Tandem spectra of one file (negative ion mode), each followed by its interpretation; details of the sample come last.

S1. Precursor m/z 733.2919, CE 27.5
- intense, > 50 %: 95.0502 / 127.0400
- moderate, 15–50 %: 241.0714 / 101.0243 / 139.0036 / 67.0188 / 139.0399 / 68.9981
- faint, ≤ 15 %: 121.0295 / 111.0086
By mass alone: 139.0399 C7H7O3-, 127.0400 C6H7O3-, 111.0086 C5H3O3-, 101.0243 C4H5O3-, 95.0502 C6H7O-, 67.0188 C4H3O-.

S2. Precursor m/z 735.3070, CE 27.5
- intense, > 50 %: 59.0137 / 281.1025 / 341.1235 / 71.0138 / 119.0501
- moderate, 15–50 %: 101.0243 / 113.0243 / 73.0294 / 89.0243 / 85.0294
By mass alone: 119.0501 C8H7O-, 113.0243 C5H5O3-, 101.0243 C4H5O3-, 89.0243 C3H5O3-, 85.0294 C4H5O2-, 73.0294 C3H5O2-, 71.0138 C3H3O2-, 59.0137 C2H3O2-. Possible markers: 113.0243 (hexuronic acid or hexose fragment), 89.0243 (lactate). Tentative formulas, best first: C38H47N4O9S- (score 0.09, explains 98%).

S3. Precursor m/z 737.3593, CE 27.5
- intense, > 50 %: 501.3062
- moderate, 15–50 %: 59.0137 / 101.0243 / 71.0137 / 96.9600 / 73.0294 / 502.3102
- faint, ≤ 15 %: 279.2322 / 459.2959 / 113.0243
By mass alone: 113.0243 C5H5O3-, 101.0243 C4H5O3-, 73.0294 C3H5O2-, 71.0137 C3H3O2-, 59.0137 C2H3O2-. Tentative formulas, best first: C39H53N4O8S- (score 0.09, explains 94%).

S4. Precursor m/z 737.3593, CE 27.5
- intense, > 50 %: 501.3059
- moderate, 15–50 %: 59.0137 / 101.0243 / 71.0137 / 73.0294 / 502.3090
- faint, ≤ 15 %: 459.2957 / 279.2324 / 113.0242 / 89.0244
By mass alone: 113.0242 C5H5O3-, 101.0243 C4H5O3-, 89.0244 C3H5O3-, 73.0294 C3H5O2-, 71.0137 C3H3O2-, 59.0137 C2H3O2-.

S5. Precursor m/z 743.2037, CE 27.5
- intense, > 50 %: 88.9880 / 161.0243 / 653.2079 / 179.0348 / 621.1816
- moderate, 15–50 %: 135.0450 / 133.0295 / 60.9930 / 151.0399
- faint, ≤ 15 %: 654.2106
Best ion formula, uncertain: C32H39O20-. (p = 0.65).
Peak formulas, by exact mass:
179.0348: C9H7O4-
161.0243: C9H5O3-
151.0399: C8H7O3-
135.0450: C8H7O2-
133.0295: C8H5O2-
88.9880: C2HO4-
60.9930: CHO3-

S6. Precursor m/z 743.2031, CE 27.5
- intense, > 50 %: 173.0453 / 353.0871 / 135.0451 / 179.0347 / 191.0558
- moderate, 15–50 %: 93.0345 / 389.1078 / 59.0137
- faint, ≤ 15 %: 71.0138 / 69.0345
Best ion formula, uncertain: C32H39O20-. (p = 0.59).
Peak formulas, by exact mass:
191.0558: C7H11O6-
179.0347: C9H7O4-
173.0453: C7H9O5-
135.0451: C8H7O2-
93.0345: C6H5O-
71.0138: C3H3O2-
69.0345: C4H5O-
59.0137: C2H3O2-

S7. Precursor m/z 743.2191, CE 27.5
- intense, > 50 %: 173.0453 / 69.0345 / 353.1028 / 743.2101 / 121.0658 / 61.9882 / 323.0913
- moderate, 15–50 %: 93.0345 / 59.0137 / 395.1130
By mass alone: 121.0658 C8H9O-, 93.0345 C6H5O-, 69.0345 C4H5O-, 59.0137 C2H3O2-. Possible markers: 93.0345 (phenolate).

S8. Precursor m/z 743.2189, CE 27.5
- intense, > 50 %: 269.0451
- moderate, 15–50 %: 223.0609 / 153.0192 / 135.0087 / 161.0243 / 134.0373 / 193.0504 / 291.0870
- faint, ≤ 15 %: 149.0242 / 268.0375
Unknown.

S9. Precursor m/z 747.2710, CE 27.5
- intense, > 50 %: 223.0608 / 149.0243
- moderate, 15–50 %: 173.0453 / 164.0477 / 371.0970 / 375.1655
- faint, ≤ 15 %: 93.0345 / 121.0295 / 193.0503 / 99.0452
By mass alone: 99.0452 C5H7O2-, 93.0345 C6H5O-.

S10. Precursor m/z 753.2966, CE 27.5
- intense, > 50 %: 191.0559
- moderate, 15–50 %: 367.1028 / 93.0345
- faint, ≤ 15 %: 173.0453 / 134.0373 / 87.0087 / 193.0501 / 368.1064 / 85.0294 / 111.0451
Best ion formula, uncertain: C36H49O17-. (p = 0.57).
Peak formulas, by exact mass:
191.0559: C7H11O6-
173.0453: C7H9O5-
111.0451: C6H7O2-
93.0345: C6H5O-
87.0087: C3H3O3-
85.0294: C4H5O2-

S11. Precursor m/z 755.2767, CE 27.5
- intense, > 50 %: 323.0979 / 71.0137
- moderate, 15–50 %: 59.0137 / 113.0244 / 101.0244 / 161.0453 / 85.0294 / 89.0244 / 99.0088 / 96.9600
Best ion formula, uncertain: C35H47O18-. (p = 0.89).
Peak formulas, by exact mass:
161.0453: C6H9O5-
113.0244: C5H5O3-
101.0244: C4H5O3-
99.0088: C4H3O3-
89.0244: C3H5O3-
85.0294: C4H5O2-
71.0137: C3H3O2-
59.0137: C2H3O2-

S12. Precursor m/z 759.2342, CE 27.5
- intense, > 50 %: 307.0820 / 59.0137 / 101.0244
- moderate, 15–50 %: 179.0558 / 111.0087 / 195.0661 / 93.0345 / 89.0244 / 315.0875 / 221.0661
Ion formula C33H43O20-; adduct and structure open. (p = 0.99).
Peak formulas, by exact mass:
315.0875: C17H15O6-
195.0661: C10H11O4-
179.0558: C6H11O6-
111.0087: C5H3O3-
101.0244: C4H5O3-
93.0345: C6H5O-
89.0244: C3H5O3-
59.0137: C2H3O2-

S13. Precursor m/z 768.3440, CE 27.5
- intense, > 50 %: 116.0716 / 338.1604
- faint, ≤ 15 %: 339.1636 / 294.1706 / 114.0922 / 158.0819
By mass alone: 116.0716 C5H10NO2-, 114.0922 C6H12NO-.

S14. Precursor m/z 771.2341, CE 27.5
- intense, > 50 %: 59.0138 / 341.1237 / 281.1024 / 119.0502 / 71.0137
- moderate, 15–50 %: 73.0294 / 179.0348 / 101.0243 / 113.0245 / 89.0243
By mass alone: 113.0245 C5H5O3-, 101.0243 C4H5O3-, 89.0243 C3H5O3-, 73.0294 C3H5O2-, 71.0137 C3H3O2-, 59.0138 C2H3O2-. Possible markers: 113.0245 (hexuronic acid or hexose fragment), 89.0243 (lactate).

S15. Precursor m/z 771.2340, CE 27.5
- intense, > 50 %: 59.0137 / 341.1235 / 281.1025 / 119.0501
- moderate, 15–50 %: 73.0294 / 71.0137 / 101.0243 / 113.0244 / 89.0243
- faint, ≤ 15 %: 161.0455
By mass alone: 119.0501 C8H7O-, 113.0244 C5H5O3-, 101.0243 C4H5O3-, 89.0243 C3H5O3-, 73.0294 C3H5O2-, 71.0137 C3H3O2-, 59.0137 C2H3O2-. Possible markers: 113.0244 (hexuronic acid or hexose fragment), 89.0243 (lactate).

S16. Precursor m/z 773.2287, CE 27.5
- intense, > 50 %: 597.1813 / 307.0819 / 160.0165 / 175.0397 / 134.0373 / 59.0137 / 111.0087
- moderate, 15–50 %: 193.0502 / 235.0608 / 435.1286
By mass alone: 111.0087 C5H3O3-, 59.0137 C2H3O2-.

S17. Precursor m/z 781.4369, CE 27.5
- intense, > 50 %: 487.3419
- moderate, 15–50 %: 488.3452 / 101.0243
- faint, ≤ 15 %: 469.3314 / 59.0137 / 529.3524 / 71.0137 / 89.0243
Best ion formula, uncertain: C41H65O14-.

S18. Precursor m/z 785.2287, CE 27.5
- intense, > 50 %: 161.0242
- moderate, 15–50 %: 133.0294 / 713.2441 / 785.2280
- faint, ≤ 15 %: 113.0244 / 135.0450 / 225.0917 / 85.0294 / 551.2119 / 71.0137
By mass alone: 113.0244 C5H5O3-, 85.0294 C4H5O2-, 71.0137 C3H3O2-.

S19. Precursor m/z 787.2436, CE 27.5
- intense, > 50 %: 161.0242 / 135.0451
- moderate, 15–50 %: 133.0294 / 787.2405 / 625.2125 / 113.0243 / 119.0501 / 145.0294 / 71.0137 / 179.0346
By mass alone: 119.0501 C8H7O-, 113.0243 C5H5O3-, 71.0137 C3H3O2-. Possible markers: 113.0243 (hexuronic acid or hexose fragment).

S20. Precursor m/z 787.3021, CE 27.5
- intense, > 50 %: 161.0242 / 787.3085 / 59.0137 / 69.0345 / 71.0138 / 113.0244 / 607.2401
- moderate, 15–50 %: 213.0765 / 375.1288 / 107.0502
Neutral losses: C6H12O6 to 607.2401. By mass alone: 113.0244 C5H5O3-, 107.0502 C7H7O-, 71.0138 C3H3O2-, 69.0345 C4H5O-, 59.0137 C2H3O2-. Possible markers: 113.0244 (hexuronic acid or hexose fragment).

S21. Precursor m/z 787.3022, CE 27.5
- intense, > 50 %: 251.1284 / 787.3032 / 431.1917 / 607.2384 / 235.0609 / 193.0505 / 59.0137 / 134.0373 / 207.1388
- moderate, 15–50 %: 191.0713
Neutral losses: C6H12O6 to 607.2384. By mass alone: 59.0137 C2H3O2-.

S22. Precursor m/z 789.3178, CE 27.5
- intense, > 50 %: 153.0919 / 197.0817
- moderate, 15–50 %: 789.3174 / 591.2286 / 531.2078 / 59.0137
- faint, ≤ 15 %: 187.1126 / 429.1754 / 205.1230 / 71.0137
By mass alone: 71.0137 C3H3O2-, 59.0137 C2H3O2-.

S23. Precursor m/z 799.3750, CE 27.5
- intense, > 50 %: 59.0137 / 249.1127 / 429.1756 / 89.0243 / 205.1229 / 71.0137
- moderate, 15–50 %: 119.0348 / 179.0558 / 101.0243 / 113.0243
By mass alone: 113.0243 C5H5O3-, 101.0243 C4H5O3-, 89.0243 C3H5O3-, 71.0137 C3H3O2-, 59.0137 C2H3O2-. Possible markers: 113.0243 (hexuronic acid or hexose fragment), 89.0243 (lactate).

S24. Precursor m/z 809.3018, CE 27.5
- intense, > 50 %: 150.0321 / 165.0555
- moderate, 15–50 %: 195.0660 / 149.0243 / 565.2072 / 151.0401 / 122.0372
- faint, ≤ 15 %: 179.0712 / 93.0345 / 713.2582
[M-H]- of C42H50O16; a weak lead is COc1cc(C(O)C(CO)Oc2c(OC)cc(C3OCC4C(c5cc(OC)c(OC(CO)C(O)c6ccc(O)c(OC)c6)c(OC)c5)OCC34)cc2OC)ccc1O or something close to it. (p = 0.52).
Peak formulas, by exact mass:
195.0660: C10H11O4-
179.0712: C10H11O3-
165.0555: C9H9O3-
151.0401: C8H7O3-
150.0321: C8H6O3-•
149.0243: C8H5O3-
122.0372: C7H6O2-•
93.0345: C6H5O-
Ranked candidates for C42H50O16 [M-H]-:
COc1cc(C(O)C(CO)Oc2c(OC)cc(C3OCC4C(c5cc(OC)c(OC(CO)C(O)c6ccc(O)c(OC)c6)c(OC)c5)OCC34)cc2OC)ccc1O 0.17
COc1cc(C(O)C(CO)Oc2ccc(C(O)C(CO)Oc3c(OC)cc(C4OCC5C(c6cc(OC)c(O)c(OC)c6)OCC45)cc3OC)cc2OC)ccc1O 0.08
COc1cc(C(O)C(CO)Oc2c(OC)cc(C3OCC4C(c5cc(OC)c(OC(CO)C(O)c6cccc(O)c6OC)c(OC)c5)OCC34)cc2OC)ccc1O 0.03
something else 0.72

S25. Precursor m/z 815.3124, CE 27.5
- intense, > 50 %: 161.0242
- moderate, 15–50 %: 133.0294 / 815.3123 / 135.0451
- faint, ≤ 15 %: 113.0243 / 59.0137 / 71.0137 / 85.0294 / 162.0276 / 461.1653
Best ion formula, uncertain: C41H51O17-. (p = 0.66).
Peak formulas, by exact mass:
815.3123: C41H51O17- precursor
161.0242: C9H5O3-
135.0451: C8H7O2-
133.0294: C8H5O2-
113.0243: C5H5O3-
85.0294: C4H5O2-
71.0137: C3H3O2-
59.0137: C2H3O2-

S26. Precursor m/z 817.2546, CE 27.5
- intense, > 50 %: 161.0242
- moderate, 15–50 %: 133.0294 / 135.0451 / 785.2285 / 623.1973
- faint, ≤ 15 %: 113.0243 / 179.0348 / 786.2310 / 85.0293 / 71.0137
Neutral losses: CH4O to 785.2285. By mass alone: 113.0243 C5H5O3-, 85.0293 C4H5O2-, 71.0137 C3H3O2-.

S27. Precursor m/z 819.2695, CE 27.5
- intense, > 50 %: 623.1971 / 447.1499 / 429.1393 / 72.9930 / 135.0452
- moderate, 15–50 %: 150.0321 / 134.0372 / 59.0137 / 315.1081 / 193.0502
Likely formula C39H48O19 ([M-H]-, ion C39H47O19-). (p = 0.99).
Peak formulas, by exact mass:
193.0502: C10H9O4-
150.0321: C8H6O3-•
135.0452: C8H7O2-
134.0372: C8H6O2-•
72.9930: C2HO3-
59.0137: C2H3O2-

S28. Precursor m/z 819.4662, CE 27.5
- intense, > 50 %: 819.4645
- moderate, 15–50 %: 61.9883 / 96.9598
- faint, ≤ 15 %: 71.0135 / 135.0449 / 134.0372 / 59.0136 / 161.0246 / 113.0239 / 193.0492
By mass alone: 71.0135 C3H3O2-, 59.0136 C2H3O2-.

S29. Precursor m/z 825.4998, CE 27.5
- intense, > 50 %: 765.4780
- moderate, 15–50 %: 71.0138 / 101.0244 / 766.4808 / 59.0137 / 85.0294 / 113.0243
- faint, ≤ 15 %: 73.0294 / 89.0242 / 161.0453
Best ion formula, uncertain: C44H73O14-. (p = 0.51).
Peak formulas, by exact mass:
161.0453: C6H9O5-
113.0243: C5H5O3-
101.0244: C4H5O3-
89.0242: C3H5O3-
85.0294: C4H5O2-
73.0294: C3H5O2-
71.0138: C3H3O2-
59.0137: C2H3O2-

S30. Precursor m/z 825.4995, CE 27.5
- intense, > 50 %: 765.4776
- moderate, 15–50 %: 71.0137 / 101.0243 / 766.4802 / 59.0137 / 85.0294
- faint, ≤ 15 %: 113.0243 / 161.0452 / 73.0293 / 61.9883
Best ion formula, uncertain: C44H73O14-. (p = 0.51).
Peak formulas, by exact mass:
161.0452: C6H9O5-
113.0243: C5H5O3-
101.0243: C4H5O3-
85.0294: C4H5O2-
73.0293: C3H5O2-
71.0137: C3H3O2-
59.0137: C2H3O2-

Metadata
Species named by the depositors: Osmanthus fragrans
MS platform: Q Exactive
Project: Reference metabolome of Osmanthus fragrans, several tissues, redundant spectra removed
